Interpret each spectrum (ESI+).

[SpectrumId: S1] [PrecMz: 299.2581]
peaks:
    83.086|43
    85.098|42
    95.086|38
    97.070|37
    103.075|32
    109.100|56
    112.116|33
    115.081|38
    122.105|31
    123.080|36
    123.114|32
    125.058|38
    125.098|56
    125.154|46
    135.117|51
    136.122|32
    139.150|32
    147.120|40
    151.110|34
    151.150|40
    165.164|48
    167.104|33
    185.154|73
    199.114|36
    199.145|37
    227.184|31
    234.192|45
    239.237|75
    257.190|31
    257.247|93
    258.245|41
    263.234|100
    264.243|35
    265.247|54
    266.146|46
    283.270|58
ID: Best ion formula, uncertain: C18H35O3+. Much of the strong signal is not assigned to this ion. tR 425 s.

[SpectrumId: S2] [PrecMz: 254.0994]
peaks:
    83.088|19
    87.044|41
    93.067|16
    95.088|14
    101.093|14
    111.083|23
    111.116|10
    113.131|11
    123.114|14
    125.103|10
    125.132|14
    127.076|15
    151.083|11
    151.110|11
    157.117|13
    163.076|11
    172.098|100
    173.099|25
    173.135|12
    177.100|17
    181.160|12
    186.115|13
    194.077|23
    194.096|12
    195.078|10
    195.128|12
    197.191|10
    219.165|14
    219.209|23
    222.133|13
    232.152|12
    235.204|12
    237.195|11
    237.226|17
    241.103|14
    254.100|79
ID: Best ion formula, uncertain: C10H17NNaO5+. This scan alone may not settle the call. tR 427 s.

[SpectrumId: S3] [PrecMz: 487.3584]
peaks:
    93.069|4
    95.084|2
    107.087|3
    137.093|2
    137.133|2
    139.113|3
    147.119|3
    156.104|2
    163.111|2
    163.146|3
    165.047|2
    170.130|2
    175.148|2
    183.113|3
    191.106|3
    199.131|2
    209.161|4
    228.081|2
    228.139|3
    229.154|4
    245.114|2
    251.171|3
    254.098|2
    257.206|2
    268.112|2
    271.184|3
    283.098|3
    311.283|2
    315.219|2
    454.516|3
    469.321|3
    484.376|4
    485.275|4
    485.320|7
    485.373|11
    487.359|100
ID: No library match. No confident formula. Small ions: 137.133 C10H17+, 93.069 C7H9+. tR 428 s.

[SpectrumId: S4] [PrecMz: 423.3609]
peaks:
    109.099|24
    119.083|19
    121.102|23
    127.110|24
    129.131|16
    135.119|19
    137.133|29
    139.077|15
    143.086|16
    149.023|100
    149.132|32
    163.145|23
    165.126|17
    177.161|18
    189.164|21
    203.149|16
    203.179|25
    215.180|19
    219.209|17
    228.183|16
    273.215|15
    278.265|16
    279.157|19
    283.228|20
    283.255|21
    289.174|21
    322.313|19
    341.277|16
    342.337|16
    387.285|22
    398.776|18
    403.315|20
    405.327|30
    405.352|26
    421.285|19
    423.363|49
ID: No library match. No confident formula. Small ions: 149.132 C11H17+, 143.086 C11H11+, 137.133 C10H17+, 121.102 C9H13+. tR 431 s.

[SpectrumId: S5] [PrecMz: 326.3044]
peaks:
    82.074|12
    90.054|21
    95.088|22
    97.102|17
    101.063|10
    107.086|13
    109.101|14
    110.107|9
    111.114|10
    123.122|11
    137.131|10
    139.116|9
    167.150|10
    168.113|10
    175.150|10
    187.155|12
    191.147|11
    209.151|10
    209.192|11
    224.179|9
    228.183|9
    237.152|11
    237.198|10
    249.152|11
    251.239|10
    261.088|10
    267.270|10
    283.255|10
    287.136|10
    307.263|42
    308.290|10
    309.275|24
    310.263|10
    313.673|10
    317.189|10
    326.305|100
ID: Best ion formula, uncertain: C20H40NO2+. This scan alone may not settle the call. tR 432 s.

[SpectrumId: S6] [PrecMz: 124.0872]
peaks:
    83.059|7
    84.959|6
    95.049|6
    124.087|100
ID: Best ion formula, uncertain: C6H10N3+. This scan alone may not settle the call. tR 438 s.

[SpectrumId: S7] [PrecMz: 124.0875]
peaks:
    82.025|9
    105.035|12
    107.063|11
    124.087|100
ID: Best ion formula, uncertain: C6H10N3+. This scan alone may not settle the call. tR 440 s.

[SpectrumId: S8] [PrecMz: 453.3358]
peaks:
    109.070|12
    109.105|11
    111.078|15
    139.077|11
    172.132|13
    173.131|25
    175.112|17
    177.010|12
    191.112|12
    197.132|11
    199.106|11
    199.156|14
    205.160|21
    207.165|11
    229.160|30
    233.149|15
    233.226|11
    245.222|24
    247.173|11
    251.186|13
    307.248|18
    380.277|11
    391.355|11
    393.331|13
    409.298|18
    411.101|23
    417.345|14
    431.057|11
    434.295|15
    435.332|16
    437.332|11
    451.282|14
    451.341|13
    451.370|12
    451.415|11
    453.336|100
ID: Best ion formula, uncertain: C30H45O3+. This scan alone may not settle the call. Much of the strong signal is not assigned to this ion. tR 442 s.

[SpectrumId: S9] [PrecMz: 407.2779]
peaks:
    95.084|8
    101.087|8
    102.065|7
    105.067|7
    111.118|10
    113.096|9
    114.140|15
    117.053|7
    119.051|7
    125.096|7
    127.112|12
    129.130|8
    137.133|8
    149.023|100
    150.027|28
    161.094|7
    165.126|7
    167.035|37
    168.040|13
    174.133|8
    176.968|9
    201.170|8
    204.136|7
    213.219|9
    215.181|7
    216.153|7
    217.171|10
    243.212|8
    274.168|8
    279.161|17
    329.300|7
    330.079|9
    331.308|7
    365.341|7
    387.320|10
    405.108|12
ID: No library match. No confident formula. Small ions: 137.133 C10H17+, 111.118 C8H15+. tR 442 s.

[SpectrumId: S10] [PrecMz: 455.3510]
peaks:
    89.060|10
    95.085|21 = C7H11+
    123.116|13 = C9H15+
    133.102|8 = C10H13+
    137.093|8
    139.112|12 = C9H15O+
    145.099|8
    159.117|10 = C12H15+
    161.133|11 = C12H17+
    175.147|9 = C13H19+
    185.136|7
    187.145|7
    189.160|8
    199.132|12
    217.153|9
    231.213|9
    243.213|11
    245.226|39 = C18H29+
    246.227|11
    269.227|14 = C20H29+
    273.222|7 = C19H29O+
    299.233|7
    312.276|7
    325.290|100 = C24H37+
    326.291|18
    393.305|7
    395.327|10
    409.346|8 = C29H45O+ (CH2O2 lost)
    411.329|7
    413.338|7
    437.339|17 = C30H45O2+ (H2O lost)
    438.342|7
    439.350|10
    440.369|8
    453.337|23
    455.349|55 = C30H47O3+ precursor
ID: Best ion formula, uncertain: C30H47O3+. tR 443 s.

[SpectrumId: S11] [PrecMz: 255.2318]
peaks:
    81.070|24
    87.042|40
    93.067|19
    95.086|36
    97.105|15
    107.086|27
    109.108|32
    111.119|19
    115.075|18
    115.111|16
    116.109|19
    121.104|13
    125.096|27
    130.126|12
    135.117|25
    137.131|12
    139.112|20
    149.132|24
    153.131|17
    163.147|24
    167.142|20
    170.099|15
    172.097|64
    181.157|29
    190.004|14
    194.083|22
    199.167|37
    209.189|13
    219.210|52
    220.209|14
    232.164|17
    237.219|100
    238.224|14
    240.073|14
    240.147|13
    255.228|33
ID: The ion is C16H31O2+. Much of the strong signal is not assigned to this ion. tR 444 s.

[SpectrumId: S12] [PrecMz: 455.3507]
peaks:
    89.060|10
    95.086|19 = C7H11+
    109.100|10 = C8H13+
    111.083|10
    123.119|9
    135.114|13
    137.129|11
    139.113|11
    145.104|10
    149.130|11
    159.117|15 = C12H15+
    163.116|11
    165.129|12
    171.119|9
    175.150|12
    179.146|10
    181.124|11
    211.150|10
    232.123|10
    245.227|55 = C18H29+
    246.230|10
    269.226|13 = C20H29+
    270.233|12 = C20H30+•
    299.237|15 = C21H31O+
    325.287|100 = C24H37+
    326.292|24
    327.289|11
    377.342|10
    393.318|10
    395.328|12
    411.325|24 = C28H43O2+ (C2H4O lost)
    421.342|12
    437.340|27 = C30H45O2+ (H2O lost)
    439.357|23
    453.330|13
    455.350|36 = C30H47O3+ precursor
ID: Best ion formula, uncertain: C30H47O3+. tR 445 s.

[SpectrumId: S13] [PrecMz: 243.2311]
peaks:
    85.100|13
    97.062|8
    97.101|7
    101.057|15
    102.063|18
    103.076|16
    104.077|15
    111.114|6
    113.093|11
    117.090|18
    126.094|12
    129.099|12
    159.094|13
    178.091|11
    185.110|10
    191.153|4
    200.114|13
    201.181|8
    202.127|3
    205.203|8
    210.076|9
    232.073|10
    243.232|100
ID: Best ion formula, uncertain: C15H31O2+. tR 453 s.

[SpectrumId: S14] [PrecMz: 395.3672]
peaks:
    81.070|8 = C6H9+
    93.070|3 = C7H9+
    95.085|4 = C7H11+
    97.100|4 = C7H13+
    105.068|3
    107.086|3 = C8H11+
    109.104|2
    111.116|7 = C8H15+
    117.069|3 = C9H9+
    121.100|3
    125.132|3 = C9H17+
    131.086|5 = C10H11+
    133.101|11 = C10H13+
    143.086|2 = C11H11+
    145.101|10 = C11H13+
    147.118|7 = C11H15+
    150.027|3
    157.104|3
    159.116|16 = C12H15+
    160.120|3
    161.131|5
    171.116|3 = C13H15+
    173.132|7 = C13H17+
    175.147|2 = C13H19+
    185.131|4
    187.148|3 = C14H19+
    199.148|3 = C15H19+
    201.162|2
    213.165|3 = C16H21+
    235.239|4
    241.199|4
    247.246|3
    255.214|4
    275.272|3 = C20H35+
    283.240|2
    395.368|100 = C29H47+ precursor
ID: Best ion formula, uncertain: C29H47+. Class: Steroids and steroid derivatives. tR 524 s.
Ranked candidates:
- Ikshusterol, CCC(CCC(C)C1CCC2C3C(O)C=C4CC(O)CCC4(C)C3CCC12C)C(C)C as [M+H-2H2O]+ (19%)
- Stigmast-4-ene-3,6-diol, CCC(CCC(C)C1CCC2C3CC(O)C4=CC(O)CCC4(C)C3CCC12C)C(C)C as [M+H-2H2O]+ (4%)
- CCC(CCC(C)C1CCC2C3C=CC4=CC=CCC4(C)C3CCC12C)C(C)C as [M+H]+ (4%)
- none of these (73%)

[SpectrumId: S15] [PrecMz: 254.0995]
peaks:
    87.044|12 = C4H7O2+
    101.062|6
    112.074|5 = C4H11NNaO+
    113.097|5
    125.134|4
    167.127|4
    172.097|100 = C8H14NO3+ (C2H3NaO2 lost)
    177.100|4
    184.888|4
    186.115|5
    194.078|5 = C8H13NNaO3+ (C2H4O2 lost)
    254.099|88 = C10H17NNaO5+ precursor
ID: C10H17NNaO5+; most likely C10H17NO5 as [M+Na]+. No structure assigned. This scan alone may not settle the call. tR 528 s.
Ranked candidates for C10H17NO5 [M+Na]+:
- 2-[acetyl(2-acetyloxyethyl)amino]ethyl acetate, CC(=O)OCCN(CCOC(C)=O)C(C)=O (42%)
- none of these (58%)

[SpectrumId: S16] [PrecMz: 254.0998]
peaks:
    87.046|9
    89.048|4
    96.076|4
    132.965|5
    172.097|96 = C8H14NO3+ (C2H3NaO2 lost)
    173.099|23
    174.099|4
    186.108|6
    194.077|14
    208.017|4
    212.112|4
    236.213|5
    237.137|4
    241.934|4
    254.101|100 = C10H17NNaO5+ precursor
ID: C10H17NNaO5+; most likely C10H17NO5 as [M+Na]+. No structure assigned. Class: Carboxylic acids and derivatives. This scan alone may not settle the call. tR 531 s.
Ranked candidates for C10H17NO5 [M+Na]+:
- 2-[acetyl(2-acetyloxyethyl)amino]ethyl acetate, CC(=O)OCCN(CCOC(C)=O)C(C)=O (25%)
- CC(=O)OC1CN2CCC(O)C2C(O)C1O (5%)
- (2-acetamido-3-acetyloxy-2-methylpropyl) acetate, CC(=O)NC(C)(COC(C)=O)COC(C)=O (3%)
- none of these (67%)

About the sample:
Organism or sample type: Homo sapiens
Instrument: maXis
Preparation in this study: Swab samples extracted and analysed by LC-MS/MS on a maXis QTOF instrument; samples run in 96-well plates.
Material: skin of right hand
Study: Amazon skin and environmental samples
Tags: Amazon, skin, environment
